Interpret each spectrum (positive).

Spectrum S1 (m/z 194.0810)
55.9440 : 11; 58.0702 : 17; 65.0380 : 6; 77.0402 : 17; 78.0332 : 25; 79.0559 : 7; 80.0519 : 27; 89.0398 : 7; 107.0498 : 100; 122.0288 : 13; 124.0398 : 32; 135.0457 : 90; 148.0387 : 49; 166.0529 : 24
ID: Tentative composition C10H12NO3+. The call may need more than this one scan. Confidence 0.84. Elutes at 17.7 min.
Chance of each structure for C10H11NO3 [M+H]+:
- 0.11 4-(acetamidomethyl)benzoic acid, CC(=O)NCc1ccc(C(=O)O)cc1
- 0.89 not listed
Peak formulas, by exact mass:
- 65.0380 C5H5+
- 78.0332 C5H4N+
- 89.0398 C7H5+
- 107.0498 C7H7O+ loss of C3H5NO2
- 124.0398 C6H6NO2+ loss of C4H6O
- 148.0387 C8H6NO2+ loss of C2H6O

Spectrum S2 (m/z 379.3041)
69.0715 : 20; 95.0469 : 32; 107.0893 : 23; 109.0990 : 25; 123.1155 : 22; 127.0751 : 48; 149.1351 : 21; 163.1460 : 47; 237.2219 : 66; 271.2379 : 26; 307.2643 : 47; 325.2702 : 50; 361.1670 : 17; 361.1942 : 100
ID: No annotation. Elutes at 17.7 min.

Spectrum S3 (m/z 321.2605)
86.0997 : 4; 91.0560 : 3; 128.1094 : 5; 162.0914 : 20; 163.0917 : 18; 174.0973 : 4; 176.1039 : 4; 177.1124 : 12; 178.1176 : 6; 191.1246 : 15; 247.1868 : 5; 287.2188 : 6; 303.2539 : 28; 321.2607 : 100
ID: Tentative composition C20H34NO2+. What was isolated is the M+1 isotope of that ion. Elutes at 17.7 min.

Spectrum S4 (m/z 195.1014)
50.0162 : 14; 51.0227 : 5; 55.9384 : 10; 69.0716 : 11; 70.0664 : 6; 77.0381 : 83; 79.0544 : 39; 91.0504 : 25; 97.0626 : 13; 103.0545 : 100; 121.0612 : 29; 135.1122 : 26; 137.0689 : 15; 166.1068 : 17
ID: Ion C11H15O3+, likely [M+H]+ of C11H14O3; structure open. Confidence 0.86. Elutes at 17.7 min.
Peak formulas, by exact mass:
- 50.0162 C4H2+•
- 51.0227 C4H3+
- 77.0381 C6H5+
- 79.0544 C6H7+
- 103.0545 C8H7+ loss of C3H8O3

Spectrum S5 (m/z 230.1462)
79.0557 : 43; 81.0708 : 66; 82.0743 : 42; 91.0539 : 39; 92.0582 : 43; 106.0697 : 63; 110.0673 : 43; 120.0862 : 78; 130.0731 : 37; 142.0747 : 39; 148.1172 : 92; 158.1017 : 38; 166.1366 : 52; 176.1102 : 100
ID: Ion formula C12H21O4+; adduct and structure open. What was isolated is the M+1 isotope of that ion. Elutes at 17.7 min.

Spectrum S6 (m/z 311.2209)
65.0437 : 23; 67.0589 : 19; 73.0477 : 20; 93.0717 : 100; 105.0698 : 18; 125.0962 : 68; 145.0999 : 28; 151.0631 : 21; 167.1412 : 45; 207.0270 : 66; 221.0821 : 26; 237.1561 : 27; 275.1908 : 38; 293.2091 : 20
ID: Ion C18H31O4+, likely [M+H]+ of C18H30O4; structure open. Much of the strong signal is not assigned to this ion. Elutes at 17.7 min.

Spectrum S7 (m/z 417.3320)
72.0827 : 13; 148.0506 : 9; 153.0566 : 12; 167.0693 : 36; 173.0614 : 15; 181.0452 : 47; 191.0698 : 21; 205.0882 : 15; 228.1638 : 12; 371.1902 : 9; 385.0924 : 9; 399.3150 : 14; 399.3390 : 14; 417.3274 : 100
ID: Unassigned. Elutes at 17.7 min.

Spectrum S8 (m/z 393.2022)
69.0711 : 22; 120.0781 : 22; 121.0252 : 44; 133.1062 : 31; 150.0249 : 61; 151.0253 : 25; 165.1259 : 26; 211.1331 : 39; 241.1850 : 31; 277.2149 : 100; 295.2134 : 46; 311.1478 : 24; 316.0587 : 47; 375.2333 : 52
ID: Small ions: 69.0711 C5H9+. Elutes at 17.6 min.

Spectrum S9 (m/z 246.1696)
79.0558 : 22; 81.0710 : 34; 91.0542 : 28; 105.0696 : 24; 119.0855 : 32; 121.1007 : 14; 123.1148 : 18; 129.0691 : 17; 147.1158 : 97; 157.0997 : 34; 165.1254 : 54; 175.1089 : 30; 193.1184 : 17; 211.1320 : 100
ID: Ion formula C12H24NO4+; adduct and structure open. This ion alone may not settle the call. Elutes at 17.7 min.

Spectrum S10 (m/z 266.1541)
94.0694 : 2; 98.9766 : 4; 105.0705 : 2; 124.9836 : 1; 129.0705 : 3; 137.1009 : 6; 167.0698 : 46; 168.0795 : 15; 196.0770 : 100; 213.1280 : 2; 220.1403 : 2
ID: Ion C18H20NO+, likely [M+H]+ of C18H19NO; structure open. Confidence 0.87. Elutes at 17.6 min.
Peak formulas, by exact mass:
- 196.0770 C13H10NO+ loss of C5H10

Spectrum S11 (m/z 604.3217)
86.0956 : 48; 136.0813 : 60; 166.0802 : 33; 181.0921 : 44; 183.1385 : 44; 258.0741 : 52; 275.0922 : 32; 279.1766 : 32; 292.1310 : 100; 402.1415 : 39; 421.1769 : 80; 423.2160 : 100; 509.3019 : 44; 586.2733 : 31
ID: Small ions: 86.0956 C5H12N+. Elutes at 17.7 min.

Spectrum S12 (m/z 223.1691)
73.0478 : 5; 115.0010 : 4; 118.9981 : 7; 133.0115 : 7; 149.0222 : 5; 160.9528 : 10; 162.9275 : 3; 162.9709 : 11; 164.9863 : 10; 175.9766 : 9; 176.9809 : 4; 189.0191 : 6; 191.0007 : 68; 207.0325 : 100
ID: Tentative composition C14H23O2+. The call may need more than this one scan. Much of the strong signal is not assigned to this ion. Elutes at 17.7 min.

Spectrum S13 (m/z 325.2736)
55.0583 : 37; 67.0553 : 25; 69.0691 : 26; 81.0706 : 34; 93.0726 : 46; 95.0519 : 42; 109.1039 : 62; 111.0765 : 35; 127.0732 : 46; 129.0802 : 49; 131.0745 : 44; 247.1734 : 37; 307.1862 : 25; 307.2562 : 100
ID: Tentative composition C20H37O3+. Much of the strong signal is not assigned to this ion. Elutes at 17.6 min.

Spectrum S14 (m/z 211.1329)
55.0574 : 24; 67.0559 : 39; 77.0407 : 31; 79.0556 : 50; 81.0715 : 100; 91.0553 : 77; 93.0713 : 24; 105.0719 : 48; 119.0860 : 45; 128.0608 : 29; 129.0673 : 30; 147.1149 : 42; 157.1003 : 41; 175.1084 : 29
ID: Small ions: 119.0860 C9H11+, 91.0553 C7H7+. Elutes at 17.7 min.

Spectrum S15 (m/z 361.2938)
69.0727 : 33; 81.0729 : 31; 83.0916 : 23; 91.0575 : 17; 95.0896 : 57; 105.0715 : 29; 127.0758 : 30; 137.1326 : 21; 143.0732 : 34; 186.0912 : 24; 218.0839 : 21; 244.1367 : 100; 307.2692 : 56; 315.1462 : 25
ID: Small ions: 137.1326 C10H17+. Elutes at 17.7 min.

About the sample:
Source given for the study: vinegar
Instrument: Agilent 5977B,  TripleTOF5600
Material: commercial vinegar
Study: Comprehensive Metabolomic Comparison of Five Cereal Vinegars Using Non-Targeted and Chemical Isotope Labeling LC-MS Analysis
